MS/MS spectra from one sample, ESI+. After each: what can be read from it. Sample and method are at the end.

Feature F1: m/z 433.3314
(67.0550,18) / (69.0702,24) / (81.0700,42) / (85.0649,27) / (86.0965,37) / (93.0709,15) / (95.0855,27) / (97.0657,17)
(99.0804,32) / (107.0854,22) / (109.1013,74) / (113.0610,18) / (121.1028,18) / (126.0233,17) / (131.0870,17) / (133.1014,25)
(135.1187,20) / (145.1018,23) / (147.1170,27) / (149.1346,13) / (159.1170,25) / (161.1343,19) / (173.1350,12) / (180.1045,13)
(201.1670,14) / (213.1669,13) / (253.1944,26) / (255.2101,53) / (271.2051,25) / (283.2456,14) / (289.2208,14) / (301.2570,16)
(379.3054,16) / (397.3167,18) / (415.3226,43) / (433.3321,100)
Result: Precursor loses H2O to 415.3226. Fragments with one fitting formula: 147.1170 C11H15+, 109.1013 C8H13+, 95.0855 C7H11+, 86.0965 C5H12N+, 81.0700 C6H9+. Retention 3.2 min.

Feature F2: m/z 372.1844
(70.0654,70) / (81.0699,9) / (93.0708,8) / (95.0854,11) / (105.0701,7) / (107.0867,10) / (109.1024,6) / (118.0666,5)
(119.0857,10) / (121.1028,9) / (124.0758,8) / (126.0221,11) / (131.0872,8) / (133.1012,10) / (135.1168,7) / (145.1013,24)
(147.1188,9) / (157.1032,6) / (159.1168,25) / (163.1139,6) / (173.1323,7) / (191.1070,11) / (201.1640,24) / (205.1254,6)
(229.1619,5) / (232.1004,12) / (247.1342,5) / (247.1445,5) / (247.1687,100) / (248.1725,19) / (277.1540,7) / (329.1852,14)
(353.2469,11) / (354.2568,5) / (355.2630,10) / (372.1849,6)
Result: Ion formula probably C14H30NO10+. The call may need more than this one scan. Retention 3.2 min.

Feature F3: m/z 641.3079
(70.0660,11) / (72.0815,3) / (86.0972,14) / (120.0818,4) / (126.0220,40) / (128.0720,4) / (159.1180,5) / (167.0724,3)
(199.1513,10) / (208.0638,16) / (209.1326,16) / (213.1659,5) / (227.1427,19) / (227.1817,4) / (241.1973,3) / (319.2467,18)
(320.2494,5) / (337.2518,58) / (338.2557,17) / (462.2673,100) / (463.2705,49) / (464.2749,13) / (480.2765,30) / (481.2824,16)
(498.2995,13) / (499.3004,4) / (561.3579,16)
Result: Fragments with one fitting formula: 159.1180 C12H15+, 86.0972 C5H12N+, 70.0660 C4H8N+. Retention 3.2 min.

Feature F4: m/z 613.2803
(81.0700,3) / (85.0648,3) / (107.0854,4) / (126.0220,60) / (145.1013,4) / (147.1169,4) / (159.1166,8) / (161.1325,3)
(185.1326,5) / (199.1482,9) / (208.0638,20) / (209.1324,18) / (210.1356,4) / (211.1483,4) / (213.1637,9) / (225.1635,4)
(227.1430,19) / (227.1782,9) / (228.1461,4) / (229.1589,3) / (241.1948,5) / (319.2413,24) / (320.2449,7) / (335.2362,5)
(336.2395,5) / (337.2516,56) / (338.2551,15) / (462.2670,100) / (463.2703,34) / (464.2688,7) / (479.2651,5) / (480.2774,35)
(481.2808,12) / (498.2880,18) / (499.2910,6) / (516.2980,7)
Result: [M+NH4]+ of C26H45NO10S2; a weak lead is 3-Sulfocholyltaurine, CC(CCC(=O)NCCS(=O)(=O)O)C1CCC2C3C(O)CC4CC(OS(=O)(=O)O)CCC4(C)C3CC(O)C12C or something close to it. Class: Steroids and steroid derivatives. Retention 3.1 min.
Structure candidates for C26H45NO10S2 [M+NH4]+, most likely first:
3-Sulfocholyltaurine, CC(CCC(=O)NCCS(=O)(=O)O)C1CCC2C3C(O)CC4CC(OS(=O)(=O)O)CCC4(C)C3CC(O)C12C 28%
CC(CCC(=O)NCCS(=O)(=O)O)C1CCC2C3C(OS(=O)(=O)O)CC4CC(O)CCC4(C)C3CC(O)C12C 14%
CC(CCC(=O)NCCS(=O)(=O)O)C1CCC2C3C(O)CC4CC(O)CCC4(C)C3CC(OS(=O)(=O)O)C12C (in silico) 3%
none of these 55%

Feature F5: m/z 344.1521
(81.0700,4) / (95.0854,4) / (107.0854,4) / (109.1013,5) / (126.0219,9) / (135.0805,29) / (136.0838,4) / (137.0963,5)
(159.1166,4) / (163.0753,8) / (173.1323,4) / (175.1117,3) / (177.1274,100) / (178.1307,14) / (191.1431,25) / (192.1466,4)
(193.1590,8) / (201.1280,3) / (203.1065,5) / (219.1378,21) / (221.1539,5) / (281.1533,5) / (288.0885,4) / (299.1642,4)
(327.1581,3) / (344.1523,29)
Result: Ion formula probably C16H26NO5S+. Retention 3.2 min.

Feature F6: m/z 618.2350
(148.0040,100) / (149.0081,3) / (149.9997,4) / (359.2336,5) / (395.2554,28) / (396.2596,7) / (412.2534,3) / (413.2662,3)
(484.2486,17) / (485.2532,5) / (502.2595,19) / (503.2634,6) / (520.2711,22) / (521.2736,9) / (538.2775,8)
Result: [M+Na]+ of C26H45NO10S2; a weak lead is 3-Sulfocholyltaurine, CC(CCC(=O)NCCS(=O)(=O)O)C1CCC2C3C(O)CC4CC(OS(=O)(=O)O)CCC4(C)C3CC(O)C12C or something close to it. Class: Steroids and steroid derivatives. Retention 3.1 min.
Structure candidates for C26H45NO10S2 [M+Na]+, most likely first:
3-Sulfocholyltaurine, CC(CCC(=O)NCCS(=O)(=O)O)C1CCC2C3C(O)CC4CC(OS(=O)(=O)O)CCC4(C)C3CC(O)C12C 14%
CC(CCC(=O)NCCS(=O)(=O)O)C1CCC2C3C(OS(=O)(=O)O)CC4CC(O)CCC4(C)C3CC(O)C12C 9%
CC(CCC(=O)NCCS(=O)(=O)O)C1CCC2C3C(OS(=O)(=O)O)C(O)C4CC(O)CCC4(C)C3CCC12C 7%
none of these 70%

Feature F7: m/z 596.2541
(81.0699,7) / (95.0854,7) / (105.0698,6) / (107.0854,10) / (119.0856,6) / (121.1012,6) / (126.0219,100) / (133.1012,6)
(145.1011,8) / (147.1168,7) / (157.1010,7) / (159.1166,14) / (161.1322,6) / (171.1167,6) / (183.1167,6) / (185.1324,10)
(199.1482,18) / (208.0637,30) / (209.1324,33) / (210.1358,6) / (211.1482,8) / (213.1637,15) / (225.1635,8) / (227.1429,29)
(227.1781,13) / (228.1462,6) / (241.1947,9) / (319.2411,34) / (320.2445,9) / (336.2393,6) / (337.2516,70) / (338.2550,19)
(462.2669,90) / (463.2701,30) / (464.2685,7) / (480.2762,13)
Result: [M+H]+ of C26H45NO10S2; a weak lead is 3-Sulfocholyltaurine, CC(CCC(=O)NCCS(=O)(=O)O)C1CCC2C3C(O)CC4CC(OS(=O)(=O)O)CCC4(C)C3CC(O)C12C or something close to it. Class: Steroids and steroid derivatives. Retention 3.1 min.
Structure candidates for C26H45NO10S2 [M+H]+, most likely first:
3-Sulfocholyltaurine, CC(CCC(=O)NCCS(=O)(=O)O)C1CCC2C3C(O)CC4CC(OS(=O)(=O)O)CCC4(C)C3CC(O)C12C 40%
CC(CCC(=O)NCCS(=O)(=O)O)C1CCC2C3C(OS(=O)(=O)O)CC4CC(O)CCC4(C)C3CC(O)C12C 13%
CC(CCC(=O)NCCS(=O)(=O)O)C1CCC2C3C(OS(=O)(=O)O)C(O)C4CC(O)CCC4(C)C3CCC12C 6%
none of these 41%

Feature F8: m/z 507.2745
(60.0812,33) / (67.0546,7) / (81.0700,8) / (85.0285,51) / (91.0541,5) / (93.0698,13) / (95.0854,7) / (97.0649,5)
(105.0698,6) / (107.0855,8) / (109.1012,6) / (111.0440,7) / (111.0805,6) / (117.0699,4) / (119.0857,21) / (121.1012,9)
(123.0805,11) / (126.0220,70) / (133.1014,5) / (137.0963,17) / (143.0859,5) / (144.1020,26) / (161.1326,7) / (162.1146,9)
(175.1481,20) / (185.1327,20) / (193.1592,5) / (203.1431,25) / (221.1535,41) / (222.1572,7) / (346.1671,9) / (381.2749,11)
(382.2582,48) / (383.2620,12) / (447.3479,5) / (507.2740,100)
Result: C23H43N2O8S+; most likely C23H42N2O8S as [M+H]+. No structure assigned. Retention 3.2 min.
Structure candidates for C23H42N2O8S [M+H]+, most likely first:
C[N+](C)(C)CC(CC(=O)[O-])OC(=O)CCCCCCCC=CCCCC(=O)NCCS(=O)(=O)O (in silico) 11%
none of these 89%

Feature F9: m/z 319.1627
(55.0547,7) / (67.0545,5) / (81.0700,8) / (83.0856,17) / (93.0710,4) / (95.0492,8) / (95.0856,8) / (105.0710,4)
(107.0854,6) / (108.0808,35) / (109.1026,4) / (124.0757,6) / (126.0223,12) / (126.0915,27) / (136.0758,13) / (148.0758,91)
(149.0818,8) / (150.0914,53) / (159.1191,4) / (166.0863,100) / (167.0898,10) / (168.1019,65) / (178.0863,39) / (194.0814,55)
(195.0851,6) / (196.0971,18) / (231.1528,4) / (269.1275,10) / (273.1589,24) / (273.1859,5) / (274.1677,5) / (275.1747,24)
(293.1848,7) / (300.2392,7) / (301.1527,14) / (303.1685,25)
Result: C17H23N2O4+; most likely C17H22N2O4 as [M+H]+. No structure assigned. Retention 3.2 min.

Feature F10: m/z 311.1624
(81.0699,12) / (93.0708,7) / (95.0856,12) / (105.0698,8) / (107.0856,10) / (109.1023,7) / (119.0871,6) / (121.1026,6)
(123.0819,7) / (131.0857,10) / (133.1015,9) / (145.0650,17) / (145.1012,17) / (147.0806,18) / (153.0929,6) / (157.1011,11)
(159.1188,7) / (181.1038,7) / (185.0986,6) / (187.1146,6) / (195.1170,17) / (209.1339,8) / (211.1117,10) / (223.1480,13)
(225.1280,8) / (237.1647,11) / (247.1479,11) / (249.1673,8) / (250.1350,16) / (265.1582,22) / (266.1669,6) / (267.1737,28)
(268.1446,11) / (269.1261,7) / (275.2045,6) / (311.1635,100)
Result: Ion formula probably C20H23O3+. The call may need more than this one scan. Retention 3.2 min.

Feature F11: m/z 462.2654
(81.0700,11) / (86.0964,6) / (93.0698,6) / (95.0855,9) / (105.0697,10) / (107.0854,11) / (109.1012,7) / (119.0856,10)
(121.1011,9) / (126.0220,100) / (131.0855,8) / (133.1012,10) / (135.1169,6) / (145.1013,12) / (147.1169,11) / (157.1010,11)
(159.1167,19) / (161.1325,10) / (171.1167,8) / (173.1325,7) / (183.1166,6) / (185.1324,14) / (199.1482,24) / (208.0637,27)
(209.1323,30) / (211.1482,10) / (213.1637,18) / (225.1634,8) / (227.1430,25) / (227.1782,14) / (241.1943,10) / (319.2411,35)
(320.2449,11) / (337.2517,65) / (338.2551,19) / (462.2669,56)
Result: Ion formula probably C26H40NO4S+. Retention 3.1 min.

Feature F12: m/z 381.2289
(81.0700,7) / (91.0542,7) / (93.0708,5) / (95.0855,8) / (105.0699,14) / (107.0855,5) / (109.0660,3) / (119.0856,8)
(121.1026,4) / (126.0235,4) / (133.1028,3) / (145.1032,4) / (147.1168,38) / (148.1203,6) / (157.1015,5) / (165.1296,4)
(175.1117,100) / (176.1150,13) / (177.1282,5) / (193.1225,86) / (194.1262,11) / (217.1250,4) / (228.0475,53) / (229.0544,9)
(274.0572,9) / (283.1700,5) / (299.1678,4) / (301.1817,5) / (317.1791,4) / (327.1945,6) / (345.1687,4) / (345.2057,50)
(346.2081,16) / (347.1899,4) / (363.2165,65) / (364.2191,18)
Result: C21H33O6+; most likely C21H32O6 as [M+H]+. No structure assigned. Retention 3.1 min.

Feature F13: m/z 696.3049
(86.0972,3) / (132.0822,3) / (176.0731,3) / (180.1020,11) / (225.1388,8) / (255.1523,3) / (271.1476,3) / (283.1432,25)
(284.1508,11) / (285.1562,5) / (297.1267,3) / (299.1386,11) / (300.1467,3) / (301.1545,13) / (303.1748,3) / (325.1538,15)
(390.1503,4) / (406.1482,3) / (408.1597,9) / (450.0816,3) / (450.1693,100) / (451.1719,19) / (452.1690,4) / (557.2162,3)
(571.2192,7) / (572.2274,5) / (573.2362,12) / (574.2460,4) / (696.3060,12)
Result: C35H46N5O8S+; most likely C35H45N5O8S as [M+H]+. No structure assigned. Class: Tetrapyrroles and derivatives. Retention 3.2 min.

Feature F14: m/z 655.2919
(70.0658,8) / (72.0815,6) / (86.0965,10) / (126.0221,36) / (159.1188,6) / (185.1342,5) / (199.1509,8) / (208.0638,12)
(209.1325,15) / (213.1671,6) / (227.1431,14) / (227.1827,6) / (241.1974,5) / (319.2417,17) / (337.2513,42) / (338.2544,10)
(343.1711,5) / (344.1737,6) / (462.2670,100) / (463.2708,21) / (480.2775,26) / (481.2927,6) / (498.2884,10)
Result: C28H51N2O11S2+; most likely C28H47NO11S2 as [M+NH4]+. No structure assigned. Retention 3.2 min.

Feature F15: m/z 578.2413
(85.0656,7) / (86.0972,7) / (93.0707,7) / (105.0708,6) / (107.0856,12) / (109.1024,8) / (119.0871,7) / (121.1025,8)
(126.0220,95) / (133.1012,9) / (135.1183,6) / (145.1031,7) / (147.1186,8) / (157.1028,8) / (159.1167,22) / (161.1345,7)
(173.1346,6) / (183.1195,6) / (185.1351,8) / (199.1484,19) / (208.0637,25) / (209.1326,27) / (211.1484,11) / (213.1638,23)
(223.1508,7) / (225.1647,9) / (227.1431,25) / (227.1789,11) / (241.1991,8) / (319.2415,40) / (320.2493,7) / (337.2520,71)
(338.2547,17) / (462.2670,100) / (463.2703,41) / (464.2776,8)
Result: [M+H-H2O]+ of C26H45NO10S2; a weak lead is 3-Sulfocholyltaurine, CC(CCC(=O)NCCS(=O)(=O)O)C1CCC2C3C(O)CC4CC(OS(=O)(=O)O)CCC4(C)C3CC(O)C12C or something close to it. Class: Steroids and steroid derivatives. Retention 3.2 min.
Structure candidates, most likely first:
3-Sulfocholyltaurine, CC(CCC(=O)NCCS(=O)(=O)O)C1CCC2C3C(O)CC4CC(OS(=O)(=O)O)CCC4(C)C3CC(O)C12C as [M+H-H2O]+ 20%
CC(CCC(=O)NCCS(=O)(=O)O)C1CCC2C3C(OS(=O)(=O)O)CC4CC(O)CCC4(C)C3CC(O)C12C as [M+H-H2O]+ 7%
CC(CCC(=O)NCCS(=O)(=O)O)C1CCC2C3C(O)C=C4CC(OS(=O)(=O)O)CCC4(C)C3CCC12C as [M+H]+ 6%
none of these 67%

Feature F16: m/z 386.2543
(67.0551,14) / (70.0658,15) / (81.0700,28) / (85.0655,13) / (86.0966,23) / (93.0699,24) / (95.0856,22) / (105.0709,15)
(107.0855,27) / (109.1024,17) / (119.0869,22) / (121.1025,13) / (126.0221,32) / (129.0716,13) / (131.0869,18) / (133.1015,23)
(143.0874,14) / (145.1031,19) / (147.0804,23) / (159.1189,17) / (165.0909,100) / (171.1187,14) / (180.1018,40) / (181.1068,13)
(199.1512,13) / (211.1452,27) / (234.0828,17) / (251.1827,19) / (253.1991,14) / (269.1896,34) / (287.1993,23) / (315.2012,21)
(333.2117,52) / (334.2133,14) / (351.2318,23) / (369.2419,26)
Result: Ion formula probably C20H36NO6+. Retention 3.1 min.

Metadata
Sample origin: Mus musculus
Mass spectrometer: Q-Exactive
Preparation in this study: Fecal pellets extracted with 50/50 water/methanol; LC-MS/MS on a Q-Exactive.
Setting: On counter
Latitude and longitude as deposited: 32.84 N, 117.26 W
Genotype: LDLR knockout
Time: collection 5
Treatment: room air control
Dose: 4 weeks
Material: feces
Medium: high-fat diet
Cage: 11
Extract: 50/50 water/methanol
Title: Mouse Fecal Metabolites
Accession: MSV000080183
